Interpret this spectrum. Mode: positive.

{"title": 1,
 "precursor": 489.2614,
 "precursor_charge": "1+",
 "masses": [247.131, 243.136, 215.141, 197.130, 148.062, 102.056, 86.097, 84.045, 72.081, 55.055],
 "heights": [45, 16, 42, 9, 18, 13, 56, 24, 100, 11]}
Best ion formula, uncertain: C21H37N4O9+. This scan alone may not settle the call. Confidence 0.68. tR 205 s.
Assigned peaks: 55.055: C4H7+; 72.081: C4H10N+; 84.045: C4H6NO+; 86.097: C5H12N+; 102.056: C4H8NO2+; 148.062: C5H10NO4+; 197.130: C10H17N2O2+; 215.141: C10H19N2O3+

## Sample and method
Source: Mus musculus
Acquired on: Q Exactive
Study: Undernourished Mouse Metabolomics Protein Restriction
